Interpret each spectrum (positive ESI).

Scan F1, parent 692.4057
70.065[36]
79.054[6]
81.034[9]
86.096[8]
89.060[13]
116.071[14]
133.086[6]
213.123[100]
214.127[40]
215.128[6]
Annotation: Ion formula C30H62NO16+; adduct and structure open. A better scan would help confirm this. Much of the strong signal is not assigned to this ion. RT 3.1 min.

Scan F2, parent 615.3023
124.076[45] = C7H10NO+
166.086[74] = C9H12NO2+
184.097[57] = C9H14NO3+
193.133[42] = C11H17N2O+
194.081[100] = C10H12NO3+
238.071[86] = C11H12NO5+
240.087[33] = C11H14NO5+
250.107[37] = C13H16NO4+
291.133[32] = C15H19N2O4+
414.202[73] = C22H28N3O5+
Annotation: C31H43N4O9+; most likely C31H42N4O9 as [M+H]+. No structure assigned. Estimated probability 0.79. RT 3.5 min.

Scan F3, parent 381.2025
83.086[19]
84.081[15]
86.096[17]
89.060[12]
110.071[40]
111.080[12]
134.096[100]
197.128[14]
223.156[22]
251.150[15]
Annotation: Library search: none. No confident formula. By mass alone: 134.096 C9H12N+, 111.080 C7H11O+, 110.071 C5H8N3+, 89.060 C4H9O2+, 86.096 C5H12N+, 84.081 C5H10N+, 83.086 C6H11+. Possible markers: 110.071 (histidine immonium), 86.096 (leucine or isoleucine immonium), 84.081 (lysine or pipecolate immonium). RT 3.6 min.

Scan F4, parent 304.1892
81.070[4] = C6H9+
84.081[6] = C5H10N+
86.096[6] = C5H12N+
124.076[14] = C7H10NO+ loss of C11H16O2
174.091[5] = C11H12NO+ loss of C7H14O2
180.102[42] = C10H14NO2+ loss of C8H12O
181.106[8]
242.154[4] = C16H20NO+ loss of C2H6O2
257.128[6]
304.190[100] = precursor
Annotation: Tentative composition C18H26NO3+. A better scan would help confirm this. Estimated probability 0.58. RT 3.7 min.

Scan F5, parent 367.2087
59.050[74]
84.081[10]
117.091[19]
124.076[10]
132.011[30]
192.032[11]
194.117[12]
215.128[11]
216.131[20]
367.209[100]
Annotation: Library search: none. No confident formula. By mass alone: 124.076 C7H10NO+, 117.091 C6H13O2+, 84.081 C5H10N+, 59.050 C3H7O+. RT 3.7 min.

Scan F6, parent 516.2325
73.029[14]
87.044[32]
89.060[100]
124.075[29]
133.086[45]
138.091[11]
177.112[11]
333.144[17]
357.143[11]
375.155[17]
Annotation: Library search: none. Tentative formulas, best first: C26H34N3O8+, score 0.32; C22H40NNaO9P+, score 0.11. By mass alone: 89.060 C4H9O2+, 87.044 C4H7O2+, 73.029 C3H5O2+. Possible markers: 89.060 (polyethylene glycol unit). RT 3.7 min.

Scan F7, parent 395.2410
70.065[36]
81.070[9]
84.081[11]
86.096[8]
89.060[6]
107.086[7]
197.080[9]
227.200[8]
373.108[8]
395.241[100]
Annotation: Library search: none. No confident formula. By mass alone: 107.086 C8H11+, 89.060 C4H9O2+, 86.096 C5H12N+, 84.081 C5H10N+, 81.070 C6H9+, 70.065 C4H8N+. Possible markers: 89.060 (polyethylene glycol unit), 86.096 (leucine or isoleucine immonium), 84.081 (lysine or pipecolate immonium). RT 4.2 min.

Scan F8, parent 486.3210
81.070[5] = C6H9+
84.081[4] = C5H10N+
85.028[9] = C4H5O2+
86.096[4] = C5H12N+
87.044[4] = C4H7O2+
89.060[13]
107.085[4] = C8H11+
133.086[7]
463.236[7]
486.322[100] = precursor
Annotation: Tentative composition C29H44NO5+. Estimated probability 0.79. RT 4.3 min.

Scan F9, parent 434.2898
67.055[9] = C5H7+
81.070[14] = C6H9+
93.070[8] = C7H9+
119.085[13] = C9H11+
159.117[12] = C12H15+
177.127[12] = C12H17O+
195.138[11] = C12H19O2+
277.216[12] = C18H29O2+ loss of C7H11NO3
295.226[8] = C18H31O3+ loss of C7H9NO2
434.291[100] = precursor
Annotation: C25H40NO5+; most likely C25H39NO5 as [M+H]+. No structure assigned. Estimated probability 0.72. RT 4.5 min.

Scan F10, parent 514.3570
59.050[89] = C3H7O+
60.081[10]
81.070[11] = C6H9+
85.028[43] = C4H5O2+
89.060[10] = C4H9O2+
93.070[10] = C7H9+
95.085[11] = C7H11+
103.075[18] = C5H11O2+
117.091[10] = C6H13O2+
131.070[100] = C6H11O3+
Annotation: C24H52NO10+; most likely C24H48O10 as [M+NH4]+. No structure assigned. Estimated probability 0.89. RT 4.6 min.
Ranked candidates for C24H48O10 [M+NH4]+: CC(O)COC(C)COC(C)COC(C)C(=O)OC(C)COC(C)COC(C)COC(C)CO, p=0.06; CC(O)COC(C)COC(C)COC(C)COC(C)COC(C)COC(C)COC(C)C(=O)O (in silico), p=0.05; CC(O)COC(C)COC(C)COC(C)COC(C)COC(C)COC(C)COCCC(=O)O, p=0.04; something else, p=0.85

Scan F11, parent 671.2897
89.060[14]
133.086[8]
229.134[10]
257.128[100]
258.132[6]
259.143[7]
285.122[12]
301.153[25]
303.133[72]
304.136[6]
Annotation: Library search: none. No confident formula. By mass alone: 89.060 C4H9O2+. RT 4.6 min.

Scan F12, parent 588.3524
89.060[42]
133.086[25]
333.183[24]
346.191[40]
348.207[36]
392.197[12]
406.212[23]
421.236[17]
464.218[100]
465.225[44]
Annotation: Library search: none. No confident formula. By mass alone: 89.060 C4H9O2+. Possible markers: 89.060 (polyethylene glycol unit). RT 4.6 min.

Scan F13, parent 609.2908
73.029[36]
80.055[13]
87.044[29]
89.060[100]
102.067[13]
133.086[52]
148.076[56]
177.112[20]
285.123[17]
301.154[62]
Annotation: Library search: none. Tentative formulas, best first: C32H41N4O8+, score 0.18. By mass alone: 89.060 C4H9O2+, 87.044 C4H7O2+, 73.029 C3H5O2+. Possible markers: 89.060 (polyethylene glycol unit). RT 4.7 min.

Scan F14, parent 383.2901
79.054[3] = C6H7+
81.070[4] = C6H9+
93.070[7] = C7H9+
95.086[3] = C7H11+
121.101[8] = C9H13+
196.133[30] = C11H18NO2+ loss of C10H21NO2
263.161[3]
323.146[9]
323.182[7]
383.290[100] = precursor
Annotation: Tentative composition C21H39N2O4+. Estimated probability 0.80. RT 4.7 min.

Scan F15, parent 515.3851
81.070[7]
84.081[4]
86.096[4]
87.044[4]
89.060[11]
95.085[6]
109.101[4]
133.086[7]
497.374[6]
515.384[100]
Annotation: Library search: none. No confident formula. Neutral losses: H2O to 497.374. By mass alone: 109.101 C8H13+, 95.085 C7H11+, 89.060 C4H9O2+, 87.044 C4H7O2+, 86.096 C5H12N+, 84.081 C5H10N+, 81.070 C6H9+. Possible markers: 89.060 (polyethylene glycol unit), 86.096 (leucine or isoleucine immonium), 84.081 (lysine or pipecolate immonium). RT 4.7 min.

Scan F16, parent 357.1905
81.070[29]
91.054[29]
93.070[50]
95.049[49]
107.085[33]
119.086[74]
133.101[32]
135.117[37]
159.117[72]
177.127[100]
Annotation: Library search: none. No confident formula. Neutral losses: C6H12O6 to 177.127. By mass alone: 159.117 C12H15+, 135.117 C10H15+, 119.086 C9H11+, 107.085 C8H11+, 95.049 C6H7O+, 93.070 C7H9+, 91.054 C7H7+, 81.070 C6H9+. Possible markers: 91.054 (benzyl or tropylium). RT 4.8 min.

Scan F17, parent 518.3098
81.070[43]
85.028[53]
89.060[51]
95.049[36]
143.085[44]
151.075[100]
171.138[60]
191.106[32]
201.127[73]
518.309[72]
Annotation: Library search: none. Tentative formulas, best first: C29H44NO7+, score 0.69. Under C29H44NO7+: peaks explained: 201.127 C14H17O+, 191.106 C12H15O2+, 171.138 C10H19O2+, 151.075 C9H11O2+, 143.085 C11H11+, 95.049 C6H7O+, 85.028 C4H5O2+, 81.070 C6H9+. RT 4.8 min.

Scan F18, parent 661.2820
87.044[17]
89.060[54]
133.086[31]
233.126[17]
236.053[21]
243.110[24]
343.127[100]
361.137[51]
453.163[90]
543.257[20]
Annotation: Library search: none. No confident formula. By mass alone: 89.060 C4H9O2+, 87.044 C4H7O2+. Possible markers: 89.060 (polyethylene glycol unit). RT 4.8 min.

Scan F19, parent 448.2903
81.070[6] = C6H9+
105.070[15] = C8H9+
119.085[12] = C9H11+
131.085[8] = C10H11+
133.065[12] = C9H9O+
147.080[21] = C10H11O+
152.057[100] = C5H6N5O+
191.106[8] = C12H15O2+
430.281[26] = C23H36N5O3+ loss of H2O
448.292[19] = precursor
Annotation: C23H38N5O4+; most likely C23H37N5O4 as [M+H]+. No structure assigned. A better scan would help confirm this. Estimated probability 0.73. RT 5.0 min.
Ranked candidates for C23H37N5O4 [M+H]+: O=C(O)CCCCCCCCCCCCCCCCC(=O)Nc1nc2[nH]cnc2c(=O)[nH]1 (in silico), p=0.13; something else, p=0.87

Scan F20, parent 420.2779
69.070[58] = C5H9+
81.070[41] = C6H9+
83.086[59] = C6H11+
95.085[47] = C7H11+
97.101[60] = C7H13+
245.226[40] = C18H29+ loss of C3H13NO5S
263.237[47] = C18H31O+ loss of C3H11NO4S
391.146[100]
392.149[74]
402.267[54] = C21H40NO4S+ loss of H2O
Annotation: C21H42NO5S+; most likely C21H41NO5S as [M+H]+. No structure assigned. Estimated probability 0.95. RT 5.2 min.

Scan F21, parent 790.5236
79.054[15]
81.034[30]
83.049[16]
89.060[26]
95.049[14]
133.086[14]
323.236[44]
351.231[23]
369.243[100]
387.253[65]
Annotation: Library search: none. No confident formula. By mass alone: 95.049 C6H7O+, 89.060 C4H9O2+, 83.049 C5H7O+, 81.034 C5H5O+, 79.054 C6H7+. Possible markers: 89.060 (polyethylene glycol unit). RT 5.3 min.

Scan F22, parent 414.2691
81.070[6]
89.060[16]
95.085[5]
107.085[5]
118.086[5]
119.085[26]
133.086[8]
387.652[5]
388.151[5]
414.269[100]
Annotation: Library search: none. Tentative formulas, best first: C18H40NO9+, score 0.54. Under C18H40NO9+: fragments: 119.085 C9H11+, 107.085 C8H11+, 95.085 C7H11+, 89.060 C4H9O2+, 81.070 C6H9+. RT 5.4 min.

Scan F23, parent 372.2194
81.070[19] = C6H9+
89.060[31]
93.070[20] = C7H9+
95.085[20] = C7H11+
107.086[25] = C8H11+
121.101[20] = C9H13+
145.101[42] = C11H13+
147.117[100] = C11H15+
325.252[72]
326.255[36]
Annotation: C19H34NO4S+; most likely C19H33NO4S as [M+H]+. No structure assigned. A better scan would help confirm this. Estimated probability 0.87. RT 5.4 min.

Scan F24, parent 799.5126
79.054[11] = C6H7+
81.034[16] = C5H5O+
89.060[10]
91.054[10] = C7H7+
93.070[9] = C7H9+
149.132[9] = C11H17+
411.200[10]
411.250[100] = C24H36NaO4+
412.252[11]
437.195[8]
Annotation: C48H72NaO8+; most likely C24H36O4 as [2M+Na]+. No structure assigned. Another ion of the same compound would help confirm this. Estimated probability 0.80. RT 5.5 min.

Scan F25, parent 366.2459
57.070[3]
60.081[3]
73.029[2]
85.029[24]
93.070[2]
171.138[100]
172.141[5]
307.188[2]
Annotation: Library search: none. Tentative formulas, best first: C21H36NO2S+, score 0.89. If right, neutral C21H35NO2S, [M+H]+. Under C21H36NO2S+: fragments: 171.138 C10H19O2+, 85.029 C4H5O2+. RT 5.7 min.

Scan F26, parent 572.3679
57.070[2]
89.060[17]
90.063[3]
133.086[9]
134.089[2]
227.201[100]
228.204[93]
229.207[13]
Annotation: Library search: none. No confident formula. By mass alone: 89.060 C4H9O2+. Possible markers: 89.060 (polyethylene glycol unit). RT 6.6 min.

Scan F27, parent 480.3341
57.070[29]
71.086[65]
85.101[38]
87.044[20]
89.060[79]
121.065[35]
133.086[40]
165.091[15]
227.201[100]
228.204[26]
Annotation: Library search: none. Tentative formulas, best first: C24H50NO6S+, score 0.25. By mass alone: 121.065 C8H9O+, 89.060 C4H9O2+, 87.044 C4H7O2+, 85.101 C6H13+, 71.086 C5H11+, 57.070 C4H9+. Possible markers: 89.060 (polyethylene glycol unit). RT 6.6 min.

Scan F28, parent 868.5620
57.070[10] = C4H9+
71.086[23] = C5H11+
85.101[15] = C6H13+
87.044[37] = C4H7O2+
89.060[33] = C4H9O2+
103.039[100] = C4H7O3+
131.070[11] = C6H11O3+
133.086[19]
247.205[13] = C17H27O+
291.231[13] = C19H31O2+
Annotation: C43H82NO16+; most likely C43H78O16 as [M+NH4]+. No structure assigned. Estimated probability 0.89. RT 6.7 min.
Ranked candidates for C43H78O16 [M+NH4]+: CCCCCCCCCc1ccc(OCCOCCOCCOCCOCCOCCOCCOCCOCCOCCOCCOCCOCCOCC(=O)O)cc1, p=0.44; CCC(C)CCC(CC)c1ccc(OCCOCCOCCOCCOCCOCCOCCOCCOCCOCCOCCOCCOCCOCC(=O)O)cc1, p=0.06; something else, p=0.50

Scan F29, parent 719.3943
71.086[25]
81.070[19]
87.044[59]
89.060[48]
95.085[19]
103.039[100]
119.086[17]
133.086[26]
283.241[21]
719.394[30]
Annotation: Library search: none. No confident formula. By mass alone: 119.086 C9H11+, 103.039 C4H7O3+, 95.085 C7H11+, 89.060 C4H9O2+, 87.044 C4H7O2+, 81.070 C6H9+, 71.086 C5H11+. Possible markers: 89.060 (polyethylene glycol unit). RT 6.7 min.

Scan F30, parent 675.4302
57.070[14] = C4H9+
71.086[31] = C5H11+
85.101[18] = C6H13+
87.044[63] = C4H7O2+
89.060[51] = C4H9O2+
103.039[100] = C4H7O3+
121.065[17] = C8H9O+
131.070[15] = C6H11O3+
133.086[27]
291.231[18] = C19H31O2+
Annotation: Tentatively CCCCCCCCCc1ccc(OCCOCCOCCOCCOCCOCCOCCOCCOCCOCC(=O)O)cc1 (C35H62O12, [M+H]+). Class: Phenol ethers. Estimated probability 0.58. RT 6.7 min.
Ranked candidates for C35H62O12 [M+H]+: CCCCCCCCCc1ccc(OCCOCCOCCOCCOCCOCCOCCOCCOCCOCC(=O)O)cc1, p=0.58; CCC(C)CCC(CC)c1ccc(OCCOCCOCCOCCOCCOCCOCCOCCOCCOCC(=O)O)cc1, p=0.04; something else, p=0.38

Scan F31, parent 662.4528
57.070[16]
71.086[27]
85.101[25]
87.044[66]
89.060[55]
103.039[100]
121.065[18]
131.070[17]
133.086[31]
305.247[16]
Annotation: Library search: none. No confident formula. By mass alone: 131.070 C6H11O3+, 121.065 C8H9O+, 103.039 C4H7O3+, 89.060 C4H9O2+, 87.044 C4H7O2+, 85.101 C6H13+, 71.086 C5H11+, 57.070 C4H9+. Possible markers: 89.060 (polyethylene glycol unit). RT 6.9 min.

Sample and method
Organism or sample type: Homo sapiens
MS platform: Q Exactive
Study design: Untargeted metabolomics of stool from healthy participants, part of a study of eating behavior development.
Clinical group: healthy
Method: C18 RP-UHPLC, Q Exactive, positive mode
Extract: ethanol-water (9:1)
Material: stool
Dataset: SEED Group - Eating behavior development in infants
Keywords: Metabolomics
MassIVE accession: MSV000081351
